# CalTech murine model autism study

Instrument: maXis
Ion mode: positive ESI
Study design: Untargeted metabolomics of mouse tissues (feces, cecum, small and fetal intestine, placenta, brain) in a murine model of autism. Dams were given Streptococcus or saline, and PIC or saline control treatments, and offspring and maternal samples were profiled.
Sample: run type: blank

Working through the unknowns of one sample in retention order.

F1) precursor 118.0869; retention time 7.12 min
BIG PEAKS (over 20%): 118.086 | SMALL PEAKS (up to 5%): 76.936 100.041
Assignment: Best ion formula, uncertain: C5H12NO2+. A better scan would help confirm this.

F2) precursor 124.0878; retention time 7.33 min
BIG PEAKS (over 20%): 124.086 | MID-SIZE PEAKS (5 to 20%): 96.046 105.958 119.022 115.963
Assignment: Best ion formula, uncertain: C6H10N3+. A better scan would help confirm this.

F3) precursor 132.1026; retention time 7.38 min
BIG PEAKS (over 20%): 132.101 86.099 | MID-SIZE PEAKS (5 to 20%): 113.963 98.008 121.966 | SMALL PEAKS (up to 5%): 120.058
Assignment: Ion formula C6H14NO2+; adduct and structure open. A better scan would help confirm this.

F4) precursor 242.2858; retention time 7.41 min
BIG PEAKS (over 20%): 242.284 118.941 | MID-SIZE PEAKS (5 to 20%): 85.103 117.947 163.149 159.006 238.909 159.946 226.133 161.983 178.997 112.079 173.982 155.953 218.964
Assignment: Best ion formula, uncertain: C16H36N+. A better scan would help confirm this.

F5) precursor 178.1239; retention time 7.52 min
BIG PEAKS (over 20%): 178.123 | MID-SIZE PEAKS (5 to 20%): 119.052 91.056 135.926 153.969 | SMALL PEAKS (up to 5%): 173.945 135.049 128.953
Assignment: Best ion formula, uncertain: C11H16NO+. A better scan would help confirm this.

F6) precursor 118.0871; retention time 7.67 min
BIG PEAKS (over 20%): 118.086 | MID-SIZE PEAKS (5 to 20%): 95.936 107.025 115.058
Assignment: Best ion formula, uncertain: C5H12NO2+. A better scan would help confirm this.

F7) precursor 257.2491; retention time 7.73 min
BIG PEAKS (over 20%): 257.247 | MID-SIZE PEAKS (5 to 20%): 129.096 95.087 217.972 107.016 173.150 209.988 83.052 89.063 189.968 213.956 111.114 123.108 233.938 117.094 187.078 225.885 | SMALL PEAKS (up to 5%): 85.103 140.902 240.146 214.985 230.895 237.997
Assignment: Ion formula C16H33O2+; adduct and structure open. A better scan would help confirm this.

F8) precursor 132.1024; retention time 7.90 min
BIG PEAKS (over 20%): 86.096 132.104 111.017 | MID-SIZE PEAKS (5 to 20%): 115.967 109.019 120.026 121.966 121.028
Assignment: Losses from the precursor: CH2O2 to 86.096. Tentative formulas, best first: C6H14NO2+, score 0.14. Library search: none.

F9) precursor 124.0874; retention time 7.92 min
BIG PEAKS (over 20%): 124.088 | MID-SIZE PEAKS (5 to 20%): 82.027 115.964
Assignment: Ion formula C6H10N3+; adduct and structure open. A better scan would help confirm this.

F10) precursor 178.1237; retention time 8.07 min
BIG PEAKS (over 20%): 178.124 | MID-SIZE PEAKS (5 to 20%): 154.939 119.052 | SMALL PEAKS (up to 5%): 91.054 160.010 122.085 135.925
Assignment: Ion formula C11H16NO+; adduct and structure open. A better scan would help confirm this.

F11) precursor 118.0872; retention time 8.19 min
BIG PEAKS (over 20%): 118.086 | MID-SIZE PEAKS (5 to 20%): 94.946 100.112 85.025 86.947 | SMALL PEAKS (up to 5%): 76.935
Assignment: Best ion formula, uncertain: C5H12NO2+. A better scan would help confirm this.

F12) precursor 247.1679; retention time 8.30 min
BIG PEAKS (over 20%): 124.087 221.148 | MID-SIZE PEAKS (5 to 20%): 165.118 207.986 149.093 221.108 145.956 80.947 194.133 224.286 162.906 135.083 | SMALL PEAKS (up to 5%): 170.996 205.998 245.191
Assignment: Best ion formula, uncertain: C16H23O2+. A better scan would help confirm this. Estimated probability 0.82.

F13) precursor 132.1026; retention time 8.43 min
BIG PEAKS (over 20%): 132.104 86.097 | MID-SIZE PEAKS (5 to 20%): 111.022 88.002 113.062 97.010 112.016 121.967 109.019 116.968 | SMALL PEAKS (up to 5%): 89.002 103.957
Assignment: Losses from the precursor: CH2O2 to 86.097. Formula: undetermined. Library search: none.

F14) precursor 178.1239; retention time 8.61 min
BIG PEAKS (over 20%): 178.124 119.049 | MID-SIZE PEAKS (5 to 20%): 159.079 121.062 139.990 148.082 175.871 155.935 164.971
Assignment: Ion formula C11H16NO+; adduct and structure open. A better scan would help confirm this.

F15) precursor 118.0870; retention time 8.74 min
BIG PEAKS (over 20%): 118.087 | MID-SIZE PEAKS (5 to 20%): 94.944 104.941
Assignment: Best ion formula, uncertain: C5H12NO2+. A better scan would help confirm this.
